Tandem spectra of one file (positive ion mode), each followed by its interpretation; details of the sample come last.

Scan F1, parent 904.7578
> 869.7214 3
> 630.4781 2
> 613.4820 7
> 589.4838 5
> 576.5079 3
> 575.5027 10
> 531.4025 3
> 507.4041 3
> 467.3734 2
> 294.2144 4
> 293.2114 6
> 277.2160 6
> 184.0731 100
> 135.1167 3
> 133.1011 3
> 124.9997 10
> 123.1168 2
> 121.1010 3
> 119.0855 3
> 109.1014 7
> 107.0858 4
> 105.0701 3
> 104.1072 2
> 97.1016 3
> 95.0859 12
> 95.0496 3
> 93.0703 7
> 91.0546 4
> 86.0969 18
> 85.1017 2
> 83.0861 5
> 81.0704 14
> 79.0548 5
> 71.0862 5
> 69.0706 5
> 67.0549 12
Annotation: Fragments with one fitting formula: 109.1014 C8H13+, 95.0859 C7H11+, 93.0703 C7H9+, 86.0969 C5H12N+, 81.0704 C6H9+, 79.0548 C6H7+, 69.0706 C5H9+, 67.0549 C5H7+. Retention time: 16.3 min.

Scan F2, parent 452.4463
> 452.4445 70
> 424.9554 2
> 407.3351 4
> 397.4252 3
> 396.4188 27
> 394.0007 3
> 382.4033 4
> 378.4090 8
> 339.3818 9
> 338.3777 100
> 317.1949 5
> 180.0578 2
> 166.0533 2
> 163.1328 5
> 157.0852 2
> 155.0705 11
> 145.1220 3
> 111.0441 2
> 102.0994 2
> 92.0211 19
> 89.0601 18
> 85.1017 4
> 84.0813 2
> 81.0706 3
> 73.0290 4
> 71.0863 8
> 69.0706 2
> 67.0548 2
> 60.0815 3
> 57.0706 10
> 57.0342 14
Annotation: Fragments with one fitting formula: 155.0705 C8H11O3+, 89.0601 C4H9O2+. Retention time: 16.3 min.

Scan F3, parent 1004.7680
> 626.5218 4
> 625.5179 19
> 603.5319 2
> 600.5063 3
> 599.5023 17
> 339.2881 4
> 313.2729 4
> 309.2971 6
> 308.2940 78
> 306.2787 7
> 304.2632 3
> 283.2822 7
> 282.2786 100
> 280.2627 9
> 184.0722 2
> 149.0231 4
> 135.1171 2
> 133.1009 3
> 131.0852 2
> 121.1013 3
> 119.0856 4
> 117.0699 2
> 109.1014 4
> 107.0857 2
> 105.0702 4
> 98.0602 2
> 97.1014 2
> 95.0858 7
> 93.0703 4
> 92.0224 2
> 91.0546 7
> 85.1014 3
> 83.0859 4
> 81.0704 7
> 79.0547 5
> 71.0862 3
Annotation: Best ion formula, uncertain: C59H107NO9P+. Retention time: 16.2 min.

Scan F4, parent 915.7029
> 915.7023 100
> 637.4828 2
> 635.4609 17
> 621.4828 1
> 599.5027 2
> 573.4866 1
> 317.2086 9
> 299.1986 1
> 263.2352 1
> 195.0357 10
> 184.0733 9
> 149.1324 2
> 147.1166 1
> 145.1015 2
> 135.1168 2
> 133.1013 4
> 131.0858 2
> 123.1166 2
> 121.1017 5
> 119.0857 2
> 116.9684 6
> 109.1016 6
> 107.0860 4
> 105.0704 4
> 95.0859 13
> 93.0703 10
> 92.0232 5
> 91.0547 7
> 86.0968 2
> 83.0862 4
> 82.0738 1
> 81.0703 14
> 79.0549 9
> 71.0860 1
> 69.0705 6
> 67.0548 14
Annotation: Fragments with one fitting formula: 149.1324 C11H17+, 145.1015 C11H13+, 135.1168 C10H15+, 133.1013 C10H13+, 131.0858 C10H11+, 123.1166 C9H15+, 121.1017 C9H13+, 119.0857 C9H11+, 109.1016 C8H13+, 107.0860 C8H11+, 105.0704 C8H9+, 95.0859 C7H11+, 93.0703 C7H9+, 91.0547 C7H7+, 86.0968 C5H12N+, 83.0862 C6H11+, 81.0703 C6H9+, 79.0549 C6H7+, 71.0860 C5H11+, 69.0705 C5H9+, 67.0548 C5H7+. Retention time: 16.2 min.

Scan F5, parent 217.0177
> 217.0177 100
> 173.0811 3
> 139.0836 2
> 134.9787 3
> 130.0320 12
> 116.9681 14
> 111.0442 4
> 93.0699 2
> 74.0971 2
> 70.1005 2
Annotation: Fragments with one fitting formula: 111.0442 C6H7O2+, 93.0699 C7H9+. Retention time: 16.3 min.

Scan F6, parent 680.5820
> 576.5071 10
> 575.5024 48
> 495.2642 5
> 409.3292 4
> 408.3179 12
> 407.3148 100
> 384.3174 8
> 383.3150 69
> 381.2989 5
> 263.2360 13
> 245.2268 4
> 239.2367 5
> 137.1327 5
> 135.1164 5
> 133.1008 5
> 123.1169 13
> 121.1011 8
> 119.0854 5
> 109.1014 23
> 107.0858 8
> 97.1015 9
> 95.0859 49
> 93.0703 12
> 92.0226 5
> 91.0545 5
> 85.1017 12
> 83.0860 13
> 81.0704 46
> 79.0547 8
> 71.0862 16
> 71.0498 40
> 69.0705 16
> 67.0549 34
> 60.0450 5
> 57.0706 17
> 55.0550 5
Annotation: The ion is C41H78NO6+. Class: Glycerolipids. (p = 1.00). Retention time: 16.3 min.
Peak assignments: 55.0550 = C4H7+; 57.0706 = C4H9+; 67.0549 = C5H7+; 69.0705 = C5H9+; 71.0498 = C4H7O+; 71.0862 = C5H11+; 79.0547 = C6H7+; 81.0704 = C6H9+; 83.0860 = C6H11+; 85.1017 = C6H13+; 91.0545 = C7H7+; 93.0703 = C7H9+; 95.0859 = C7H11+; 97.1015 = C7H13+; 107.0858 = C8H11+; 109.1014 = C8H13+; 119.0854 = C9H11+; 121.1011 = C9H13+; 123.1169 = C9H15+; 133.1008 = C10H13+; 135.1164 = C10H15+; 137.1327 = C10H17+; 239.2367 = C16H31O+; 245.2268 = C18H29+

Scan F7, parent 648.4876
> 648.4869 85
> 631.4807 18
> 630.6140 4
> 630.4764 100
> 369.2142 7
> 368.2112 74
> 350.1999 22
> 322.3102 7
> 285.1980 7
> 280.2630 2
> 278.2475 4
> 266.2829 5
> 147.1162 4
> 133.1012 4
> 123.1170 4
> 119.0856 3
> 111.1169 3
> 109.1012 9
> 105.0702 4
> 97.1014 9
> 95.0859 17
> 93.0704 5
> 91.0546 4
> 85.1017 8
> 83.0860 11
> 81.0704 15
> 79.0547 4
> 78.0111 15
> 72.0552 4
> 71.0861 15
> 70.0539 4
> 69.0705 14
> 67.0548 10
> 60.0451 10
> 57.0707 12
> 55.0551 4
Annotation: Fragments with one fitting formula: 109.1012 C8H13+, 97.1014 C7H13+, 95.0859 C7H11+, 93.0704 C7H9+, 85.1017 C6H13+, 83.0860 C6H11+, 81.0704 C6H9+, 71.0861 C5H11+, 69.0705 C5H9+, 67.0548 C5H7+. Retention time: 16.3 min.

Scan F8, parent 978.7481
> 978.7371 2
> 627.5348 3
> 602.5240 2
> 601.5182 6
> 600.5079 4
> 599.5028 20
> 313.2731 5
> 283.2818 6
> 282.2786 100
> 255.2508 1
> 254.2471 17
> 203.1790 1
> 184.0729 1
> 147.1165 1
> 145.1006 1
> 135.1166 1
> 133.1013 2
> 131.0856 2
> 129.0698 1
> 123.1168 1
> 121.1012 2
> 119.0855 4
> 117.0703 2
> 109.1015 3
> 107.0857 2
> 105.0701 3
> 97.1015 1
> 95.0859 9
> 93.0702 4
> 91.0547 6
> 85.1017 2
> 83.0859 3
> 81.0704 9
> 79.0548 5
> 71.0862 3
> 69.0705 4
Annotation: Best ion formula, uncertain: C57H105NO9P+. Retention time: 16.3 min.

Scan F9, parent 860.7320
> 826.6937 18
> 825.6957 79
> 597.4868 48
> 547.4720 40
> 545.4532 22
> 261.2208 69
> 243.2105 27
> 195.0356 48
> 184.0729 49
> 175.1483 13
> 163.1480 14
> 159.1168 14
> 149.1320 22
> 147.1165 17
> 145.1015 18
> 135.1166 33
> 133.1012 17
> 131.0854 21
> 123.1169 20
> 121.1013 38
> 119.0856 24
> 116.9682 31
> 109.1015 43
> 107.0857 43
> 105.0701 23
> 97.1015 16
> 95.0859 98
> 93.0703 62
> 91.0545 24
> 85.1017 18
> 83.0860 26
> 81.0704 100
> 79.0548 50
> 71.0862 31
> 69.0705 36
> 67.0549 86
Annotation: Losses from the precursor: H2O + NH3 to 825.6957. Fragments with one fitting formula: 163.1480 C12H19+, 159.1168 C12H15+, 145.1015 C11H13+, 133.1012 C10H13+, 131.0854 C10H11+, 123.1169 C9H15+, 121.1013 C9H13+, 119.0856 C9H11+, 109.1015 C8H13+, 107.0857 C8H11+, 105.0701 C8H9+, 97.1015 C7H13+, 95.0859 C7H11+, 93.0703 C7H9+, 91.0545 C7H7+, 85.1017 C6H13+, 83.0860 C6H11+, 81.0704 C6H9+, 79.0548 C6H7+, 71.0862 C5H11+, 69.0705 C5H9+, 67.0549 C5H7+. Retention time: 16.3 min.

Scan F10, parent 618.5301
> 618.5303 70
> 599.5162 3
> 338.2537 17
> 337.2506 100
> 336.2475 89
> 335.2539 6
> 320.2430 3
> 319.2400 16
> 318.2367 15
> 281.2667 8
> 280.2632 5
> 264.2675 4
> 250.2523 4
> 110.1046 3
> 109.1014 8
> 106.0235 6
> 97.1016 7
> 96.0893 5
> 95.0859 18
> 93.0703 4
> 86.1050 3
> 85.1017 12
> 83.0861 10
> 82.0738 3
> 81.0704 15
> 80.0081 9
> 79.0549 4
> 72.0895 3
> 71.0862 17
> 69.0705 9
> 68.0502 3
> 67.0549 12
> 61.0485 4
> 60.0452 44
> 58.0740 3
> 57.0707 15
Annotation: Fragments with one fitting formula: 109.1014 C8H13+, 97.1016 C7H13+, 95.0859 C7H11+, 85.1017 C6H13+, 83.0861 C6H11+, 81.0704 C6H9+, 71.0862 C5H11+, 69.0705 C5H9+, 67.0549 C5H7+. Retention time: 16.3 min.

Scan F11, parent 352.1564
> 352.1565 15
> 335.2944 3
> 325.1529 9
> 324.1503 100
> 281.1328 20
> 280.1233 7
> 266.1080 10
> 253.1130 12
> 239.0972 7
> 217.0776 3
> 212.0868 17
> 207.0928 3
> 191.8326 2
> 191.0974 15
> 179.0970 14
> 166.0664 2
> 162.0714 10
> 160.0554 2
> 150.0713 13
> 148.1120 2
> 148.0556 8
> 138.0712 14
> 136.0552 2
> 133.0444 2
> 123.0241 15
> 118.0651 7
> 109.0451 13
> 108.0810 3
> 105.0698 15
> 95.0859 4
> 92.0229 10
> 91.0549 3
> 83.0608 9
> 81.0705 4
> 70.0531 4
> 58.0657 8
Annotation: Fragments with one fitting formula: 118.0651 C8H8N+, 105.0698 C8H9+, 83.0608 C4H7N2+, 58.0657 C3H8N+. Retention time: 16.3 min.

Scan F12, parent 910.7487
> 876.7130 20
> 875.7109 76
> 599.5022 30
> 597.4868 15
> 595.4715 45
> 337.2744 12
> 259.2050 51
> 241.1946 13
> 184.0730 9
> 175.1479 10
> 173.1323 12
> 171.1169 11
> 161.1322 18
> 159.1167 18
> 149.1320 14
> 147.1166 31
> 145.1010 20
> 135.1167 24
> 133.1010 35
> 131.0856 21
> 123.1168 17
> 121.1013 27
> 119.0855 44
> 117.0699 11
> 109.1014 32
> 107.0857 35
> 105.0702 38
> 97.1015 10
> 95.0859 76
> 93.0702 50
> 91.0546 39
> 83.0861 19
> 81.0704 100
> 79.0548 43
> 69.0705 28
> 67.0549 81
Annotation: Likely formula C57H96O7 ([M+NH4]+, ion C57H100NO7+). (p = 0.91). Retention time: 16.2 min.
Peak assignments: 67.0549 = C5H7+; 69.0705 = C5H9+; 79.0548 = C6H7+; 81.0704 = C6H9+; 83.0861 = C6H11+; 91.0546 = C7H7+; 93.0702 = C7H9+; 95.0859 = C7H11+; 97.1015 = C7H13+; 105.0702 = C8H9+; 107.0857 = C8H11+; 109.1014 = C8H13+; 117.0699 = C9H9+; 119.0855 = C9H11+; 121.1013 = C9H13+; 123.1168 = C9H15+; 131.0856 = C10H11+; 133.1010 = C10H13+; 135.1167 = C10H15+; 145.1010 = C11H13+; 147.1166 = C11H15+; 149.1320 = C11H17+; 159.1167 = C12H15+; 161.1322 = C12H17+; 171.1169 = C13H15+; 173.1323 = C13H17+; 175.1479 = C13H19+; 337.2744 = C21H37O3+; 595.4715 = C39H63O4+

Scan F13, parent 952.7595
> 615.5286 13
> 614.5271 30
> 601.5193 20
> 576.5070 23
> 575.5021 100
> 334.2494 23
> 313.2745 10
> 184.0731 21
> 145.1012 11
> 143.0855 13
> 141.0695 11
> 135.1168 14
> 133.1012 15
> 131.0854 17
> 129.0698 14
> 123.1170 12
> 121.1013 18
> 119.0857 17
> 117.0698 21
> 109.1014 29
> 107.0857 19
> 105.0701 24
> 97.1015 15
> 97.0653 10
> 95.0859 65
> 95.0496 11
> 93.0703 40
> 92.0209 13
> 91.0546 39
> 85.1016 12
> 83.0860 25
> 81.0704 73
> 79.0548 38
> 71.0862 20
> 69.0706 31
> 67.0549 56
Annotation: Fragments with one fitting formula: 145.1012 C11H13+, 143.0855 C11H11+, 135.1168 C10H15+, 133.1012 C10H13+, 131.0854 C10H11+, 129.0698 C10H9+, 123.1170 C9H15+, 121.1013 C9H13+, 119.0857 C9H11+, 117.0698 C9H9+, 109.1014 C8H13+, 107.0857 C8H11+, 105.0701 C8H9+, 97.1015 C7H13+, 97.0653 C6H9O+, 95.0859 C7H11+, 95.0496 C6H7O+, 93.0703 C7H9+, 91.0546 C7H7+, 85.1016 C6H13+, 83.0860 C6H11+, 81.0704 C6H9+, 79.0548 C6H7+, 71.0862 C5H11+, 69.0706 C5H9+, 67.0549 C5H7+. Retention time: 16.3 min.

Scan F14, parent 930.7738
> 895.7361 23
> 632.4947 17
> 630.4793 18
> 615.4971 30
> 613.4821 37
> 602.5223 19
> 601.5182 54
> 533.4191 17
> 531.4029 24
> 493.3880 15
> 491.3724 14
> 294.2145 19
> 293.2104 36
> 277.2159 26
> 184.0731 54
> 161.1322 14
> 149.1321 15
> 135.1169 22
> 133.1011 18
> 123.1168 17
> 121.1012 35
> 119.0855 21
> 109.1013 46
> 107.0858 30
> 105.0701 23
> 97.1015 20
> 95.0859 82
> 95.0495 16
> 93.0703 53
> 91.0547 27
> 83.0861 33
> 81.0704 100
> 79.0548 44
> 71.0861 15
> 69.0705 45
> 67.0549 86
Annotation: Fragments with one fitting formula: 135.1169 C10H15+, 133.1011 C10H13+, 123.1168 C9H15+, 121.1012 C9H13+, 119.0855 C9H11+, 109.1013 C8H13+, 107.0858 C8H11+, 105.0701 C8H9+, 97.1015 C7H13+, 95.0859 C7H11+, 95.0495 C6H7O+, 93.0703 C7H9+, 91.0547 C7H7+, 83.0861 C6H11+, 81.0704 C6H9+, 79.0548 C6H7+, 71.0861 C5H11+, 69.0705 C5H9+, 67.0549 C5H7+. Retention time: 16.3 min.

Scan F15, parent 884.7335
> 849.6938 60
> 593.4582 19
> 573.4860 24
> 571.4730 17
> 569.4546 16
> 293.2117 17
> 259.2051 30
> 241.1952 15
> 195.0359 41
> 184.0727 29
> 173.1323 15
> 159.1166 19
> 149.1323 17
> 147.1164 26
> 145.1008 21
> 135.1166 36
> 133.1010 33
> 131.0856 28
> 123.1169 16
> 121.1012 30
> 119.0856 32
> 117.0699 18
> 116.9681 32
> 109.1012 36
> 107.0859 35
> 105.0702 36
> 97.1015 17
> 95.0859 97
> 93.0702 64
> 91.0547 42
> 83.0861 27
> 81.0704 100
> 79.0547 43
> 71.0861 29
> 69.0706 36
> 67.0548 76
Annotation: Likely formula C55H94O7 ([M+NH4]+, ion C55H98NO7+). (p = 0.72). Retention time: 16.3 min.
Peak assignments: 67.0548 = C5H7+; 69.0706 = C5H9+; 71.0861 = C5H11+; 79.0547 = C6H7+; 81.0704 = C6H9+; 83.0861 = C6H11+; 91.0547 = C7H7+; 93.0702 = C7H9+; 95.0859 = C7H11+; 97.1015 = C7H13+; 105.0702 = C8H9+; 107.0859 = C8H11+; 109.1012 = C8H13+; 117.0699 = C9H9+; 119.0856 = C9H11+; 121.1012 = C9H13+; 123.1169 = C9H15+; 131.0856 = C10H11+; 133.1010 = C10H13+; 135.1166 = C10H15+; 145.1008 = C11H13+; 147.1164 = C11H15+; 149.1323 = C11H17+; 159.1166 = C12H15+; 173.1323 = C13H17+; 184.0727 = C9H12O4+•; 241.1952 = C18H25+; 293.2117 = C18H29O3+; 571.4730 = C37H63O4+

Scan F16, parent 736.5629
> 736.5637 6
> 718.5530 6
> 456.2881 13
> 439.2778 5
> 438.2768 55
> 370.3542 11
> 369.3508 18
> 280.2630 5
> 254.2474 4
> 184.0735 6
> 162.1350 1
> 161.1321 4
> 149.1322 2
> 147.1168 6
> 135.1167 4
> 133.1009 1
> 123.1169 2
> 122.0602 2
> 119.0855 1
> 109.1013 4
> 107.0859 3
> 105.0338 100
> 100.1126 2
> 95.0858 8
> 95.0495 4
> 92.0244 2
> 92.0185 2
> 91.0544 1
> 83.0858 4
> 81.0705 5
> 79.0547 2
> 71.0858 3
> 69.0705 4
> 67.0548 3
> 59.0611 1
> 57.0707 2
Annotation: Fragments with one fitting formula: 147.1168 C11H15+, 95.0858 C7H11+, 81.0705 C6H9+. Retention time: 16.3 min.

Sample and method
Sample origin: Homo sapiens
Instrument: Q-Exactive MS
Study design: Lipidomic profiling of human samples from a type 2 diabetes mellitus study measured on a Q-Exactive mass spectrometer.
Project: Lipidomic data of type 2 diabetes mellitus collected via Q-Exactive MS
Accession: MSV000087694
